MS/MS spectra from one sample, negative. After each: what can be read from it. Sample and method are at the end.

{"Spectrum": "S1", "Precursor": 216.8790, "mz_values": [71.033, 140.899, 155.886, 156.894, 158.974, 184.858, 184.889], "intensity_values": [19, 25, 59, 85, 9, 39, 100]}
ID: Reads as inorganic or metal-containing ion. (p = 0.80). Eluted at 36.9 min. CE 21.5.

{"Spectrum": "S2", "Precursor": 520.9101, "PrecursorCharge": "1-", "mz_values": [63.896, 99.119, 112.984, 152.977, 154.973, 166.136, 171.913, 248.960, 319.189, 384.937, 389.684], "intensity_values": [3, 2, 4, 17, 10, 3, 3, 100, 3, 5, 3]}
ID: Reads as inorganic or metal-containing ion. (p = 0.80). Eluted at 36.9 min. CE 21.5.

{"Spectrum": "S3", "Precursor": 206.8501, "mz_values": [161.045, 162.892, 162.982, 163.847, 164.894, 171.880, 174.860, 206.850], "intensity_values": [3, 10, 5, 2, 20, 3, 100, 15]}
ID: Reads as inorganic or metal-containing ion. (p = 0.80). Eluted at 36.9 min. CE 21.5.

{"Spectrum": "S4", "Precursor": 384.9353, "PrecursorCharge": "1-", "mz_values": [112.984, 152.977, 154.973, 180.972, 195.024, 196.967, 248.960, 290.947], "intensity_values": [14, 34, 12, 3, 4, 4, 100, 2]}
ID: Reads as inorganic or metal-containing ion. (p = 0.80). Eluted at 36.9 min. CE 21.5.

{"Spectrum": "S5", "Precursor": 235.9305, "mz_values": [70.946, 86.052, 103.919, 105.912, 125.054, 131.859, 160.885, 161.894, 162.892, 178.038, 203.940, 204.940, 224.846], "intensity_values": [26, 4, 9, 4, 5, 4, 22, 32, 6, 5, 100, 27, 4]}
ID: Reads as inorganic or metal-containing ion. (p = 0.80). Eluted at 36.9 min. CE 21.5.

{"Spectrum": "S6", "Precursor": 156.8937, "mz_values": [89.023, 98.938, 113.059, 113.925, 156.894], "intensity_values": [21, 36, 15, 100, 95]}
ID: Reads as inorganic or metal-containing ion. (p = 0.80) The spectrum may be mixed. Eluted at 36.9 min. CE 21.5.

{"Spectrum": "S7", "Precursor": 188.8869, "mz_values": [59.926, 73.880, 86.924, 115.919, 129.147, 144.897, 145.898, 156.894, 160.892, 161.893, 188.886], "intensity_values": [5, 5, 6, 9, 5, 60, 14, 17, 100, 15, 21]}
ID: Reads as inorganic or metal-containing ion. (p = 0.80). Eluted at 36.9 min. CE 21.5.

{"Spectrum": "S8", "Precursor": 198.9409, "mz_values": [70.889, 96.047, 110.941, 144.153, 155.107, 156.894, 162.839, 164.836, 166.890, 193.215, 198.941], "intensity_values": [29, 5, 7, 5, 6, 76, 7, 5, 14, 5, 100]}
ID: Reads as inorganic or metal-containing ion. (p = 0.80). Eluted at 36.9 min. CE 21.5.

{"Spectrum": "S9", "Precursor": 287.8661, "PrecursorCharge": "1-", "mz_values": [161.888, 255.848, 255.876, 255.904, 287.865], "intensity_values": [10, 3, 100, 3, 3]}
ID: Reads as inorganic or metal-containing ion. This scan alone may not settle the call. (p = 0.78). Eluted at 36.9 min. CE 21.5.

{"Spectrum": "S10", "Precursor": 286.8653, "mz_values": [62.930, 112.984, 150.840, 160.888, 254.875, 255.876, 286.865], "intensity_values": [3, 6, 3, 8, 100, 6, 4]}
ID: Reads as inorganic or metal-containing ion. This scan alone may not settle the call. (p = 0.78). Eluted at 36.9 min. CE 21.5.

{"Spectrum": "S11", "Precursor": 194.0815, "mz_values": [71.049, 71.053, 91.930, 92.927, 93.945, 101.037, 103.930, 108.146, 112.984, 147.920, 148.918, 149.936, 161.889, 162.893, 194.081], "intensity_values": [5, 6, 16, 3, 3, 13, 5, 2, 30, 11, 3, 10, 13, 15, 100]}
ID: Reads as inorganic or metal-containing ion. This scan alone may not settle the call. (p = 0.78) The spectrum may be mixed. Eluted at 36.9 min. CE 21.5.

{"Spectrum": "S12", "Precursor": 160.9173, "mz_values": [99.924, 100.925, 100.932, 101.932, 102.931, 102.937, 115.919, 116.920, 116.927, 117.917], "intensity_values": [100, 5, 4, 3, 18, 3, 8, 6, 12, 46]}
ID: Reads as inorganic or metal-containing ion. (p = 0.80) The spectrum may be mixed. Eluted at 36.9 min. CE 21.5.

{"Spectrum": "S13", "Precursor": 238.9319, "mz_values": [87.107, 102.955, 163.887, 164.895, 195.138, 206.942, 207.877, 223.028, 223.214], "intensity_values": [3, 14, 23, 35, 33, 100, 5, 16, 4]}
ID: Reads as inorganic or metal-containing ion. (p = 0.80). Eluted at 37.0 min. CE 21.5.

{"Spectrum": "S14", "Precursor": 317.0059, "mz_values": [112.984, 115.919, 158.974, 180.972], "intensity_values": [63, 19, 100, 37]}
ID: Reads as inorganic or metal-containing ion. (p = 0.80). Eluted at 37.0 min. CE 21.5.

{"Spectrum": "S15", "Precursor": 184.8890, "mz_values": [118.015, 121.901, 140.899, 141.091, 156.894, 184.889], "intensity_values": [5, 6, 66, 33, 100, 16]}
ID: Precursor loses CO to 156.894, CO2 to 140.899. Formula: undetermined. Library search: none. Eluted at 37.0 min. CE 21.5.

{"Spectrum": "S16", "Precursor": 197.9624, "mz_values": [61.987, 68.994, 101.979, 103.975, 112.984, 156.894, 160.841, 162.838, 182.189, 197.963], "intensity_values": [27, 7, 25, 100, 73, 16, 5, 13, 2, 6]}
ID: Reads as inorganic or metal-containing ion. (p = 0.80). Eluted at 37.0 min. CE 21.5.

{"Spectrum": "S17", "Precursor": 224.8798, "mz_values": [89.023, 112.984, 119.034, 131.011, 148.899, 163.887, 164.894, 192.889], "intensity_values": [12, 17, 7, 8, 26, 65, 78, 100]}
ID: Reads as inorganic or metal-containing ion. (p = 0.80). Eluted at 37.0 min. CE 21.5.

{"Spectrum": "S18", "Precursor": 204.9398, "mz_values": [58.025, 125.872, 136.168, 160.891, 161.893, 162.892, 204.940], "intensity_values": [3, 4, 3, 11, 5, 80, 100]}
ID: Reads as inorganic or metal-containing ion. (p = 0.80). Eluted at 37.0 min. CE 21.5.

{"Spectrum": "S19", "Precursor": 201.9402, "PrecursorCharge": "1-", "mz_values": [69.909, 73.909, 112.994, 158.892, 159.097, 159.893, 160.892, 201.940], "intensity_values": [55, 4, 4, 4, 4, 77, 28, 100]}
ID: Reads as inorganic or metal-containing ion. This scan alone may not settle the call. (p = 0.78). Eluted at 37.0 min. CE 21.5.

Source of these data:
Organism or sample type: Solanum lycopersicum
Acquired on: Thermo Q Exactive Plus Orbitrap
This injection: strain: Moneymaker; material: roots; treatment: control (no waterlogging); extract: isopropanol/chloroform/methanol lipid extraction; method: C30 reversed phase, negative mode; chromatography: Reversed phase; Thermo Accucore C30 (150 x 2.1mm,2.6um)
Study: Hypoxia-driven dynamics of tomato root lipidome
